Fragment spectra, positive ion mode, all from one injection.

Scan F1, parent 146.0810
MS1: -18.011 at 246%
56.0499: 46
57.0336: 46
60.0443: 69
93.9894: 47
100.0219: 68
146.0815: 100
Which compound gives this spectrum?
Fragments: 60.0443 C2H6NO+, 57.0336 C3H5O+, 56.0499 C3H6N+. Ion C6H12NO3+, likely [M+H]+ of C6H11NO3; structure open. Confidence 0.77. Elutes at 18.7 min. CE 50.
Structure candidates for C6H11NO3 [M+H]+, most likely first: NC1COC2C(O)COC12, p=8%; 3-amino-6,8-dioxabicyclo[3.2.1]octan-4-ol, NC1CC2COC(O2)C1O, p=7%; CC1NCC(O)C(=O)C1O (in silico), p=4%; other, p=81%

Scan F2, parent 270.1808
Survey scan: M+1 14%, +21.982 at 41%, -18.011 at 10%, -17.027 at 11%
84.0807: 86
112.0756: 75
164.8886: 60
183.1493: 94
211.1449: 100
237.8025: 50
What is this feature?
Best ion formula, uncertain: C13H24N3O3+. Confidence 0.72. Elutes at 18.7 min. CE 50.

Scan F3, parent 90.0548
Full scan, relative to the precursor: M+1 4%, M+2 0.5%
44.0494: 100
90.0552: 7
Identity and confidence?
Neutral losses: CH2O2 to 44.0494. Ion C3H8NO2+, likely [M+H]+ of C3H7NO2; structure open. Confidence 0.76. Elutes at 18.7 min. CE 50.
Structure candidates for C3H7NO2 [M+H]+, most likely first: Alanine, CC(N)C(=O)O, p=34%; Sarcosine, CNCC(=O)O, p=4%; beta-Alanine, NCCC(=O)O, p=4%; other, p=58%

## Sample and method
Organism or sample type: Escherichia coli
Acquired on: Thermo Orbitrap Exploris 240
Strain: clinical isolate
Dose: 4x MIC
Time: 4 h
Material: culture supernatant
Title: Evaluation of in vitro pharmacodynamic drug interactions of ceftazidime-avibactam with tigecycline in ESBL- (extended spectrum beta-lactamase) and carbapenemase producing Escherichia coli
